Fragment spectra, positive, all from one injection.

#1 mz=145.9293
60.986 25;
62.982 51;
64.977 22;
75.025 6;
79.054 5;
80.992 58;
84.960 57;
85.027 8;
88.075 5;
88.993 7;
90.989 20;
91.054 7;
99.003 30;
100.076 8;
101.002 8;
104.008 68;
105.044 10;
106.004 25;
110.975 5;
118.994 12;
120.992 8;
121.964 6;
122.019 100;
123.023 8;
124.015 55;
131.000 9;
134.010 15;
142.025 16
Formula: undetermined. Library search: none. Eluted at 3.1 min.

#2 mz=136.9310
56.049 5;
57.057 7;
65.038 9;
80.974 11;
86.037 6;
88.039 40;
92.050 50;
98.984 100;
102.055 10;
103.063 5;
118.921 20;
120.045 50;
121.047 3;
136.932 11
Mass differences fit H2O to 118.921. Formula: undetermined. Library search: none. Eluted at 2.4 min.

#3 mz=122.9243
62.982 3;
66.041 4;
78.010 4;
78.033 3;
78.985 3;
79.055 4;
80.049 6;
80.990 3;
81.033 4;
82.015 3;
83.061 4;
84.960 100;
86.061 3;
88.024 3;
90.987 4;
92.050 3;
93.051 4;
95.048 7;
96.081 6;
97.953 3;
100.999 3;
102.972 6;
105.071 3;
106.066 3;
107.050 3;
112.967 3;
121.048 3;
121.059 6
Formula: undetermined. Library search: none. Eluted at 2.2 min.

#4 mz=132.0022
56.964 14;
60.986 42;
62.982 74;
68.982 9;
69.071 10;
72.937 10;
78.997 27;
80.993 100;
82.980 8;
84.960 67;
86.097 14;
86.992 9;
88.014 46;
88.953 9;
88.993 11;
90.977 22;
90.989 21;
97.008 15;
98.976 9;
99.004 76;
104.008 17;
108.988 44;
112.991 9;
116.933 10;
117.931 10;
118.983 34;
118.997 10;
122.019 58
Reads as metal adduct ion. Eluted at 4.1 min.

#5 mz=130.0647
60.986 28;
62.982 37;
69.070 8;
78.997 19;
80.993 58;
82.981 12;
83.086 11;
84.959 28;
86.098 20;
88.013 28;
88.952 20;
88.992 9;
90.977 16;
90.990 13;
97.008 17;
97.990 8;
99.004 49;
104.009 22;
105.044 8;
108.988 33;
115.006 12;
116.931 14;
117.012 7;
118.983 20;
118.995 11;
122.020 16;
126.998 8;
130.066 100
Tentative composition C9H8N+. This scan alone may not settle the call. Much of the strong signal is not assigned to this ion. Eluted at 4.7 min.

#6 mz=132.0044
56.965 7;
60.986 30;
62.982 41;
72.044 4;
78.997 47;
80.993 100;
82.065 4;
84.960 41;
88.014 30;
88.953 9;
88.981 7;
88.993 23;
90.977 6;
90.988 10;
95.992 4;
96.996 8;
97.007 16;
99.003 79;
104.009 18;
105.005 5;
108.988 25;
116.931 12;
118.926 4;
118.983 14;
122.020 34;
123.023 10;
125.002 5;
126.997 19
Reads as metal adduct ion. Eluted at 3.2 min.

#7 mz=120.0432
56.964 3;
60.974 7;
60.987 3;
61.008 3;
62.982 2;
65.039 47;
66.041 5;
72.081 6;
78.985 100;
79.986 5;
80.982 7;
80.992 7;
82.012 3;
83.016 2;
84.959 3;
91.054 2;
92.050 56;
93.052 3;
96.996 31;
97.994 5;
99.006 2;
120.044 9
Mass differences fit CO to 92.050. Small ions: 92.050 C6H6N+, 65.039 C5H5+. Formula: undetermined. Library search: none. Eluted at 3.4 min.

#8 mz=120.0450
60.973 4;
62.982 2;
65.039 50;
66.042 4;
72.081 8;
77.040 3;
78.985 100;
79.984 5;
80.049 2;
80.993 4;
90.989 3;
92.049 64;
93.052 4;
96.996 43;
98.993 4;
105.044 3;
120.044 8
Mass differences fit CO to 92.049. Small ions: 92.049 C6H6N+, 65.039 C5H5+. Formula: undetermined. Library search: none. Eluted at 3.4 min.

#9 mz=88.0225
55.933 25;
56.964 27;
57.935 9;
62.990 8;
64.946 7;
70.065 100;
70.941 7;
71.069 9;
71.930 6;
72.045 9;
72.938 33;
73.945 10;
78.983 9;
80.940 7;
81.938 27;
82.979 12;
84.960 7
Formula: undetermined. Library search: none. Eluted at 4.2 min.

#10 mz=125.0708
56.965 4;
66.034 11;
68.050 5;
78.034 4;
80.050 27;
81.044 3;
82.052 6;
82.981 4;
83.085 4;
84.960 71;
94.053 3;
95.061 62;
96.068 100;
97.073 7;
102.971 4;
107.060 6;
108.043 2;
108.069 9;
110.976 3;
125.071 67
Likely formula C6H8N2O ([M+H]+, ion C6H9N2O+). Eluted at 4.7 min.
Peak formulas, by exact mass: m/z 66.034 C4H4N+ | m/z 68.050 C4H6N+ | m/z 80.050 C5H6N+ | m/z 95.061 C5H7N2+ | m/z 107.060 C6H7N2+ | m/z 125.071 precursor

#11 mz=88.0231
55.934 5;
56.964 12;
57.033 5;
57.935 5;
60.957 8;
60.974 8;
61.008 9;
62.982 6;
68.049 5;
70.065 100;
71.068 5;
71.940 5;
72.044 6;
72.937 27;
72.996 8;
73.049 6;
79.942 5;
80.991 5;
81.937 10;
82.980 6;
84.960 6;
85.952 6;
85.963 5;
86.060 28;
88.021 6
Formula: undetermined. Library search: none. Eluted at 2.9 min.

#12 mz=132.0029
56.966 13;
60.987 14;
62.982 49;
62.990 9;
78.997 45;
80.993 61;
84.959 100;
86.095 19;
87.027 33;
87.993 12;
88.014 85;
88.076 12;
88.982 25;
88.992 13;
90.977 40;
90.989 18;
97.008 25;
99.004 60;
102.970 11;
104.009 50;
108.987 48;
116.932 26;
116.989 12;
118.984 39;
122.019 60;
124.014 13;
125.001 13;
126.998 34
Reads as metal adduct ion. Eluted at 3.3 min.

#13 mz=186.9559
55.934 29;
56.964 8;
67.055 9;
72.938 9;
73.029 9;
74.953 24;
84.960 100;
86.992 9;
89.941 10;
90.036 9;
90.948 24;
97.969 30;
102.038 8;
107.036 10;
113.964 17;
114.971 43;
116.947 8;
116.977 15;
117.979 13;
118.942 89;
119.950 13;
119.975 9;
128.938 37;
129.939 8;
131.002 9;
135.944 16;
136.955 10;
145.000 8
Reads as inorganic or metal-containing ion. Eluted at 3.1 min.

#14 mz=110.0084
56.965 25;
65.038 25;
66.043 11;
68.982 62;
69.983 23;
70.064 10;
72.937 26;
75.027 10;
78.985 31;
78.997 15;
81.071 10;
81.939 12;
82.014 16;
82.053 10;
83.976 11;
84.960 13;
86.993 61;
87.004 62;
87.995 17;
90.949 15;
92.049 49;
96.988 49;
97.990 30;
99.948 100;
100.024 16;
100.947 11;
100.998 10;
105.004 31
Mass differences fit CO to 82.014. Formula: undetermined. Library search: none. Eluted at 3.8 min.

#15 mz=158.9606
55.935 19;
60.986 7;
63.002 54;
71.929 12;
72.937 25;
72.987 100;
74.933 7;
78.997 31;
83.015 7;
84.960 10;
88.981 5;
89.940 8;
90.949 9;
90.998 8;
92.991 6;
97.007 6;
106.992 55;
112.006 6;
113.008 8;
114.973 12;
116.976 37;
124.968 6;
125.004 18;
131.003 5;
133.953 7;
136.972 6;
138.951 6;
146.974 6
Reads as inorganic or metal-containing ion. Eluted at 3.1 min.

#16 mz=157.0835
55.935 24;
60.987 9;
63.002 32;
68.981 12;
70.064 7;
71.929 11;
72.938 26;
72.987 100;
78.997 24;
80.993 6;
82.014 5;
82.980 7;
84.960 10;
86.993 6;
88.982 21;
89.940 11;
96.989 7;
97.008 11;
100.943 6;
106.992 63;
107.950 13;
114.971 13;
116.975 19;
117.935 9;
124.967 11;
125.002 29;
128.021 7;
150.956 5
Tentative composition C6H14NaO3+. This spectrum alone may not be enough to confirm it. Much of the strong signal is not assigned to this ion. Eluted at 4.2 min.

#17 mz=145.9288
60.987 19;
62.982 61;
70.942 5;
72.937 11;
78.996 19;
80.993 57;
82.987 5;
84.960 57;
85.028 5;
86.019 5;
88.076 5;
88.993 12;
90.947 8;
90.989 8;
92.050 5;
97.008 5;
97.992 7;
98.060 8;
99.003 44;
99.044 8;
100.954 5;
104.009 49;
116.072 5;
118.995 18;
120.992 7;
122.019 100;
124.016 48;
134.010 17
Formula: undetermined. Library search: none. Eluted at 3.4 min.

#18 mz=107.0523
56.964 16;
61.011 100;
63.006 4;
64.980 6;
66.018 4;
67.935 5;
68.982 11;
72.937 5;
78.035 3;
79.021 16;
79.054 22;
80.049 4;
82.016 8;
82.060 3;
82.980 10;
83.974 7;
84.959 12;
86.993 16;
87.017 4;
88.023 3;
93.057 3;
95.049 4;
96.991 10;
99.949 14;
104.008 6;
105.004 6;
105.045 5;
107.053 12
Likely formula C4H10OS ([M+H]+, ion C4H11OS+). Eluted at 4.3 min.
Peak formulas, by exact mass: m/z 61.011 C2H5S+ | m/z 79.021 C2H7OS+
Ranked candidates for C4H10OS [M+H]+: Diethyl sulfoxide, CCS(=O)CC, p=0.16 | not listed, p=0.84

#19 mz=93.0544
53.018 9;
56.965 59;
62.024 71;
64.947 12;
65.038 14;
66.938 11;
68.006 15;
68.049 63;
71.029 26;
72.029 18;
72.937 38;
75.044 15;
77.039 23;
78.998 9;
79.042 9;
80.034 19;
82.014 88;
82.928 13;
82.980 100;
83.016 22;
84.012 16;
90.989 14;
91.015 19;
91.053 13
Likely formula C3H8O3 ([M+H]+, ion C3H9O3+). Much of the strong signal is not assigned to this ion. Eluted at 2.5 min.

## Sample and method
Source: Pseudomonas protegens
Instrument: maXis
Preparation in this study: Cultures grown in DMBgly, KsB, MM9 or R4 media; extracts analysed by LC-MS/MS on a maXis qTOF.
Strain: Pf5
Medium: DMBgly
Data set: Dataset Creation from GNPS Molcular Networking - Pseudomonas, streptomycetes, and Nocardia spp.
